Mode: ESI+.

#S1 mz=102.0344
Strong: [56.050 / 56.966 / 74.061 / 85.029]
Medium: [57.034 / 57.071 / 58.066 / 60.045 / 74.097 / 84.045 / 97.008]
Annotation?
No annotation. Retention 1.9 min.

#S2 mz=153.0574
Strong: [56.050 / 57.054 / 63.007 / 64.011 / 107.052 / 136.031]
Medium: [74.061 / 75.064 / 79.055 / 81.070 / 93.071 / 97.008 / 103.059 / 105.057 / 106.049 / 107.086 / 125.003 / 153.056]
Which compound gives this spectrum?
Neutral losses: NH3 to 136.031, CH2O2 to 107.052. Retention 1.2 min.

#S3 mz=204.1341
Strong: [60.082 [C3H10N+] / 85.029 [C4H5O2+]]
Medium: [145.050]
What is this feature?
Ion formula probably C8H18N3O3+. Estimated probability 0.58. Retention 1.4 min.

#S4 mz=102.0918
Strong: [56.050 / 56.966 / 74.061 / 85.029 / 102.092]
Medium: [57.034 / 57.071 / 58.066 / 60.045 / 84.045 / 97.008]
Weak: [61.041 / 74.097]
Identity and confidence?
Ion formula probably C5H12NO+. Retention 2.0 min.

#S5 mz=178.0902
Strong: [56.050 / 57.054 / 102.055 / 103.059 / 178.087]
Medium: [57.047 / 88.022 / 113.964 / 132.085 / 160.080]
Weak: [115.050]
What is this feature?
Composition C6H13N2O4+; not identified further. What was isolated is the M+1 isotope of that ion. Retention 1.1 min.

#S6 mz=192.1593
Strong: [88.040 [C3H6NO2+] / 98.097 [C6H12N+ (C3H10O3 lost)] / 146.045 / 174.149 [C9H20NO2+ (H2O lost)] / 192.159 [C9H22NO3+ precursor]]
Medium: [56.050 [C3H6N+] / 58.066 [C3H8N+] / 59.050 [C3H7O+] / 60.045 [C2H6NO+] / 68.983 / 116.107 [C6H14NO+ (C3H8O2 lost)] / 146.027 / 156.138 [C9H18NO+ (2 H2O lost)]]
Weak: [55.055 [C4H7+] / 68.980 / 70.066 [C4H8N+] / 84.045 [C4H6NO+] / 96.082 [C6H10N+ (C3H12O3 lost)]]
What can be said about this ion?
Likely Triisopropanolamine, CC(O)CN(CC(C)O)CC(C)O (C9H21NO3, [M+H]+). Likely class: Organonitrogen compounds. Estimated probability 0.77. Retention 1.1 min.
Ranked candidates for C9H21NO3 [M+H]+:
  Triisopropanolamine, CC(O)CN(CC(C)O)CC(C)O: 77%
  other: 23%

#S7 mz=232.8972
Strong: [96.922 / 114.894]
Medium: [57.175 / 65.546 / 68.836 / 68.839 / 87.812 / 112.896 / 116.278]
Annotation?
Reads as inorganic or metal-containing ion. Estimated probability 0.80. Retention 0.8 min.

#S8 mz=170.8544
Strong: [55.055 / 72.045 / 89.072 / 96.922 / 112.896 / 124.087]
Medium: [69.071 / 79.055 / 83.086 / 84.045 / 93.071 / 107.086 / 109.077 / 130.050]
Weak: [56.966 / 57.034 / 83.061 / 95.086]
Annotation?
Not annotated. Retention 0.8 min.

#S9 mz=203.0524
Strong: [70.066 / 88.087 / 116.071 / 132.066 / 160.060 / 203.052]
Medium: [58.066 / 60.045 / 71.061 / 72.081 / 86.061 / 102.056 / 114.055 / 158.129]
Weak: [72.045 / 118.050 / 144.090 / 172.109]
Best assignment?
Not annotated. Retention 0.9 min.

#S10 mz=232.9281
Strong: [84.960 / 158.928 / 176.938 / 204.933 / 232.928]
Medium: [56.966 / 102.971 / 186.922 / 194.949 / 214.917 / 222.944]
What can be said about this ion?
Reads as inorganic or metal-containing ion. Estimated probability 0.80. Retention 0.7 min.

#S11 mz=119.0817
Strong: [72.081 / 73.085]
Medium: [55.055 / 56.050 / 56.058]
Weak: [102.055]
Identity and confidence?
Ion formula probably C4H11N2O2+. Some main peaks are unassigned, so the spectrum may be mixed. Retention 1.0 min.

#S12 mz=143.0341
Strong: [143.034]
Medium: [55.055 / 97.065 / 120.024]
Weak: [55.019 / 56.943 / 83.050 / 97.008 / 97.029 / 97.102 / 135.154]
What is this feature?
Composition C6H7O4+; not identified further. This scan alone may not settle the call. Retention 0.4 min.

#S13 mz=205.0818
Strong: [56.050 [C3H6N+] / 130.050 [C5H8NO3+ (C2H5NO2 lost)]]
Medium: [102.055 [C4H8NO2+] / 205.082 [C7H13N2O5+ precursor]]
Weak: [177.087 [C6H13N2O4+ (CO lost)]]
What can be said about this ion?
Likely formula C7H12N2O5 ([M+H]+, ion C7H13N2O5+). Likely class: Carboxylic acids and derivatives. Estimated probability 0.90. Retention 1.1 min.
Ranked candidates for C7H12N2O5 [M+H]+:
  O=CN(CCNCC(=O)O)CC(=O)O (in silico): 18%
  glycyl-glutamate, NCC(=O)NC(CCC(=O)O)C(=O)O: 4%
  other: 78%

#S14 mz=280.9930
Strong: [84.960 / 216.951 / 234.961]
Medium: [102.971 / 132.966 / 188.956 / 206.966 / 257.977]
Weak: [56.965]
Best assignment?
Reads as inorganic or metal-containing ion. Estimated probability 0.80. Retention 0.7 min.

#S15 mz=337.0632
Strong: [169.036 [C5H5N4O3+]]
Medium: [70.066 / 116.967 / 141.041 / 141.998 / 197.077 / 215.087 / 267.046 / 293.025 / 311.037 / 337.061]
Weak: [56.050 / 156.013 / 195.024]
Which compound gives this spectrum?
Ion formula probably C10H9N8O6+. Estimated probability 0.73. Retention 1.2 min.

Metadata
Acquired on: Q Exactive
Preparation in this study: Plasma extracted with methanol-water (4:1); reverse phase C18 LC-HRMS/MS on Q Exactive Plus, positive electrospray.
Run type: pooled QC
Method: C18 positive, Q Exactive Plus
Dataset: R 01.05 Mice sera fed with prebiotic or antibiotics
